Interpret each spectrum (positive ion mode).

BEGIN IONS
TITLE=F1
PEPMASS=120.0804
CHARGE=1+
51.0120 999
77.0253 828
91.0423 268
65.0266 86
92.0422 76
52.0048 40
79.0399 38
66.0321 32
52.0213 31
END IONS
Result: Best ion formula, uncertain: C8H10N+. Estimated probability 0.66. tR 1.3 min.

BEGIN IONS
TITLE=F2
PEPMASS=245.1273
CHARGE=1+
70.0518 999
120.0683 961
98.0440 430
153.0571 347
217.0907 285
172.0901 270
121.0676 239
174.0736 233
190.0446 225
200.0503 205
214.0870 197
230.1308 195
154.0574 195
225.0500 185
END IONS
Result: Best ion formula, uncertain: C14H17N2O2+. tR 1.3 min.

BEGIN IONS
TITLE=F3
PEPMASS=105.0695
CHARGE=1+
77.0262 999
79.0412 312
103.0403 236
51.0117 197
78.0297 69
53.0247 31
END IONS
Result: Best ion formula, uncertain: C8H9+. This scan alone may not settle the call. Some main peaks are unassigned, so the spectrum may be mixed. tR 1.5 min.

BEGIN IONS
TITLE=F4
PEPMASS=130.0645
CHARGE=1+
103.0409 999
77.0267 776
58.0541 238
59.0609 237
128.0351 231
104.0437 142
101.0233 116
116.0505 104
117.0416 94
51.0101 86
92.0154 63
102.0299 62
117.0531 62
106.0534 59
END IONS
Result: Likely formula C9H7N ([M+H]+, ion C9H8N+). This scan alone may not settle the call. Estimated probability 0.90. tR 1.2 min.
Structure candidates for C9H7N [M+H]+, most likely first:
28% Quinoline, c1ccc2ncccc2c1
5% Isoquinoline, c1ccc2cnccc2c1
67% something else

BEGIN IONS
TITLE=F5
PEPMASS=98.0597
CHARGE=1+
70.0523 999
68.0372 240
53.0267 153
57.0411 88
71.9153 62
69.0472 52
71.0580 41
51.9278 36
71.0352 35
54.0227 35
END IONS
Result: Best ion formula, uncertain: C5H8NO+. This scan alone may not settle the call. Some main peaks are unassigned, so the spectrum may be mixed. tR 1.2 min.

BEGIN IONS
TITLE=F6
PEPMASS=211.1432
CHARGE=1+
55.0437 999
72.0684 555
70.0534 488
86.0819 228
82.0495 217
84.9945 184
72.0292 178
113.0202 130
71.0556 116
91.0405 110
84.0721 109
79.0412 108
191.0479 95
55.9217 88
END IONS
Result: Best ion formula, uncertain: C11H19N2O2+. This scan alone may not settle the call. Some main peaks are unassigned, so the spectrum may be mixed. tR 1.3 min.

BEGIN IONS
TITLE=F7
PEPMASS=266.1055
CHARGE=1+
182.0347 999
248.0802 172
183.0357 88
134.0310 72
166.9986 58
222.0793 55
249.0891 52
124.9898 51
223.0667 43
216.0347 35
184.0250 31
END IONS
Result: Composition C11H16N5OS+; not identified further. This scan alone may not settle the call. tR 1.2 min.

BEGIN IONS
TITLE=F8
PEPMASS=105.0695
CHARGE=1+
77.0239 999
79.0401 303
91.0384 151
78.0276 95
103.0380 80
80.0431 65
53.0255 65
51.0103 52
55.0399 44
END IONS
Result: Best ion formula, uncertain: C8H9+. This scan alone may not settle the call. Some main peaks are unassigned, so the spectrum may be mixed. tR 1.4 min.

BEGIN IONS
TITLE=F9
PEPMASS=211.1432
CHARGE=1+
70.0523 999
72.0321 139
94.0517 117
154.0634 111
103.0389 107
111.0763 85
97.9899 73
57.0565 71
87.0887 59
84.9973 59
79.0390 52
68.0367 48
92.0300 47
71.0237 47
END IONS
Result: Best ion formula, uncertain: C11H19N2O2+. Estimated probability 0.62. tR 1.2 min.

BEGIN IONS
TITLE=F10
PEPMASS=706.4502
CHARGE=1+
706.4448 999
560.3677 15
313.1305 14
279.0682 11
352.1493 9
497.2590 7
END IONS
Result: Tentatively beta-Chaconine, CC1CCC2C(C)C3C(CC4C5CC=C6CC(OC7OC(CO)C(O)C(O)C7OC7OC(C)C(O)C(O)C7O)CCC6(C)C5CCC43C)N2C1 or a related isomer (C39H63NO10, [M+H]+). This scan alone may not settle the call. Estimated probability 0.67. tR 1.4 min.
Structure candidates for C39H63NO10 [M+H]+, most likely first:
33% beta-Chaconine, CC1CCC2C(C)C3C(CC4C5CC=C6CC(OC7OC(CO)C(O)C(O)C7OC7OC(C)C(O)C(O)C7O)CCC6(C)C5CCC43C)N2C1
5% beta2-Chaconine, CC1CCC2C(C)C3C(CC4C5CC=C6CC(OC7OC(CO)C(OC8OC(C)C(O)C(O)C8O)C(O)C7O)CCC6(C)C5CCC43C)N2C1
3% CC1CCC(C(C)C2(C)CCC3C2=CCC2C3CC=C3CC(OC4OC(CO)C(O)C(O)C4OC4OC(C)C(O)C(O)C4O)CCC32C)NC1
59% something else

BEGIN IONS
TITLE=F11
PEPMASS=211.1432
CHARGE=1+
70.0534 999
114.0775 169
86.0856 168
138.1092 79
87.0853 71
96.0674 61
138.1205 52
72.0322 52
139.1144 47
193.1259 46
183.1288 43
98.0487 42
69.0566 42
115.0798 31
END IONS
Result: Likely formula C11H18N2O2 ([M+H]+, ion C11H19N2O2+). Estimated probability 0.85. tR 1.2 min.

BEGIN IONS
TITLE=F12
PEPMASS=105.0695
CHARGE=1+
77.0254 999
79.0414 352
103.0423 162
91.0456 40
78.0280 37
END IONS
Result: Best ion formula, uncertain: C8H9+. This scan alone may not settle the call. tR 1.5 min.

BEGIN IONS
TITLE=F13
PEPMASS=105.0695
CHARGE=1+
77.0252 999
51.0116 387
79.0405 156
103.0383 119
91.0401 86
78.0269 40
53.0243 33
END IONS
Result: Best ion formula, uncertain: C8H9+. This scan alone may not settle the call. Some main peaks are unassigned, so the spectrum may be mixed. tR 1.5 min.

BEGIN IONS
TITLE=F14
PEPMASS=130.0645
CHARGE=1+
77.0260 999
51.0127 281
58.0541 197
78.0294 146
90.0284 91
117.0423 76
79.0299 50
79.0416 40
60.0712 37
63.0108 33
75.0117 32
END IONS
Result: Best ion formula, uncertain: C9H8N+. Estimated probability 0.53. tR 1.3 min.
Structure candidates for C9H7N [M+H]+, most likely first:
22% Quinoline, c1ccc2ncccc2c1
78% something else

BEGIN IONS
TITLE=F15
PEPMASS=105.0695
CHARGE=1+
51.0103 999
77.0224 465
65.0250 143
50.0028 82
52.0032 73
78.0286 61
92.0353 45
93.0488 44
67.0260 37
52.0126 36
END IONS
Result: Best ion formula, uncertain: C8H9+. Some main peaks are unassigned, so the spectrum may be mixed. tR 1.4 min.

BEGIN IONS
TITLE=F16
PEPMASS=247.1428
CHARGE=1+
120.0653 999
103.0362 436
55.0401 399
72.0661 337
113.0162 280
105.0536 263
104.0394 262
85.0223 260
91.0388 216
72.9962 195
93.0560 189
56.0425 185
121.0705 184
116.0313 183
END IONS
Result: Best ion formula, uncertain: C14H19N2O2+. This scan alone may not settle the call. Some main peaks are unassigned, so the spectrum may be mixed. tR 1.4 min.

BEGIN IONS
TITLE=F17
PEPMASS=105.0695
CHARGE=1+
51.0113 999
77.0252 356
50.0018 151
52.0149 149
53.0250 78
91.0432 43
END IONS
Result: Best ion formula, uncertain: C8H9+. Some main peaks are unassigned, so the spectrum may be mixed. tR 1.5 min.

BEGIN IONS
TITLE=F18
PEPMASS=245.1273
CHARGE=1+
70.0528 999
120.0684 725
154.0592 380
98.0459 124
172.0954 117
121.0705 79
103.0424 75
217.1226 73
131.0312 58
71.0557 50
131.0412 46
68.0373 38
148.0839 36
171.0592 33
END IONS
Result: Tentatively cyclo(L-Phe-D-Pro), O=C1NC(Cc2ccccc2)C(=O)N2CCCC12 or a related isomer (C14H16N2O2, [M+H]+). This scan alone may not settle the call. Estimated probability 0.53. tR 1.3 min.
Structure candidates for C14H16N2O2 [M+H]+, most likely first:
53% cyclo(L-Phe-D-Pro), O=C1NC(Cc2ccccc2)C(=O)N2CCCC12
47% something else

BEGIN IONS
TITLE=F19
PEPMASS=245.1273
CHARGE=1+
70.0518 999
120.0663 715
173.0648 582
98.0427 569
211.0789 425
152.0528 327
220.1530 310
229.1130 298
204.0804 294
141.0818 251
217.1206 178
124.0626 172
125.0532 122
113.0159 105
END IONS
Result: Best ion formula, uncertain: C14H17N2O2+. This scan alone may not settle the call. tR 1.3 min.

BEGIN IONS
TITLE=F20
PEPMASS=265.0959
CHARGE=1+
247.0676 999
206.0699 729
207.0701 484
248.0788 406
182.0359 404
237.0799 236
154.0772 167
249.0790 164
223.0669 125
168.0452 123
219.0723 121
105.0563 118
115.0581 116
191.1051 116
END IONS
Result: Best ion formula, uncertain: C16H13N2O2+. This scan alone may not settle the call. tR 1.3 min.

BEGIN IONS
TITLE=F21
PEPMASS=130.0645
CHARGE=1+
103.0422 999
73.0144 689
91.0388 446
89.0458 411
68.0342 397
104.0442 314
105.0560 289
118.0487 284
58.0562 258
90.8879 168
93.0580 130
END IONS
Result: Composition C9H8N+; not identified further. This scan alone may not settle the call. tR 1.2 min.

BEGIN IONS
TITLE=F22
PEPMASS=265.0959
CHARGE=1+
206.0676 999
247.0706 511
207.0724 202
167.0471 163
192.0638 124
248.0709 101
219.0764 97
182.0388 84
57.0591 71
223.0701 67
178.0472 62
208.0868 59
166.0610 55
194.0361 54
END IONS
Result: Best ion formula, uncertain: C16H13N2O2+. This scan alone may not settle the call. tR 1.3 min.

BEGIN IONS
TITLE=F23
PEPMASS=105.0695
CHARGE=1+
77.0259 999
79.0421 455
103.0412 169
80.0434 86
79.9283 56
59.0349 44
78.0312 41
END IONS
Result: Best ion formula, uncertain: C8H9+. This scan alone may not settle the call. tR 1.5 min.

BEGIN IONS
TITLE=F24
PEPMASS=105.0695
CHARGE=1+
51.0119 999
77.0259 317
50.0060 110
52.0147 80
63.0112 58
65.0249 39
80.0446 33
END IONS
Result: Best ion formula, uncertain: C8H9+. Some main peaks are unassigned, so the spectrum may be mixed. tR 1.5 min.

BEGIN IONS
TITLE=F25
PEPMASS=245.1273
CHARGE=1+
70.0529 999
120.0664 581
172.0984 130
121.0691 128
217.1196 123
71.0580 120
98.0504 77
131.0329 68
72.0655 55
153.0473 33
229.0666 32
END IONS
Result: Tentatively cyclo(L-Phe-D-Pro), O=C1NC(Cc2ccccc2)C(=O)N2CCCC12 or a related isomer (C14H16N2O2, [M+H]+). This scan alone may not settle the call. Estimated probability 0.55. tR 1.3 min.
Structure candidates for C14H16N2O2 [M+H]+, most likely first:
31% cyclo(L-Phe-D-Pro), O=C1NC(Cc2ccccc2)C(=O)N2CCCC12
69% something else

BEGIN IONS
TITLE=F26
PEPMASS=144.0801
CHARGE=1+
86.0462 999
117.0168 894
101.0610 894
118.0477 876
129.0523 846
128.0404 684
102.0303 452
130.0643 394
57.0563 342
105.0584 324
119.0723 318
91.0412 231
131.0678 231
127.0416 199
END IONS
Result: Composition C10H10N+; not identified further. This scan alone may not settle the call. Some main peaks are unassigned, so the spectrum may be mixed. tR 1.5 min.

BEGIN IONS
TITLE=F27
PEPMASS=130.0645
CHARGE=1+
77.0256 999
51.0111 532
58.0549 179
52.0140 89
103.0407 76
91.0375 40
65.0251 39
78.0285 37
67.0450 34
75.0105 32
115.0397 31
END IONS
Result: Best ion formula, uncertain: C9H8N+. Estimated probability 0.53. tR 1.3 min.
Structure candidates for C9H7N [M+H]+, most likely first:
22% Quinoline, c1ccc2ncccc2c1
78% something else

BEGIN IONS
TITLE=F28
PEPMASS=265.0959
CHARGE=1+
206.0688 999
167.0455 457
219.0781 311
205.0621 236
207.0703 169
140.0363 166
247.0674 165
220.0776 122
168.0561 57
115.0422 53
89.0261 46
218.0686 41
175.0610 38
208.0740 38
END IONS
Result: Composition C16H13N2O2+; not identified further. This scan alone may not settle the call. Some main peaks are unassigned, so the spectrum may be mixed. tR 1.3 min.

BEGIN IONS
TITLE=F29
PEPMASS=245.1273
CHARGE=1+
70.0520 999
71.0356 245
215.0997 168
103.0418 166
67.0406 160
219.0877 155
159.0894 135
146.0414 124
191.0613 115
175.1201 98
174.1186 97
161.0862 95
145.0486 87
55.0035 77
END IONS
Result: Best ion formula, uncertain: C14H17N2O2+. Estimated probability 0.58. tR 1.3 min.

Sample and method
Species: Antarctic bacteria
Instrument: Agilent QTOF
Dataset: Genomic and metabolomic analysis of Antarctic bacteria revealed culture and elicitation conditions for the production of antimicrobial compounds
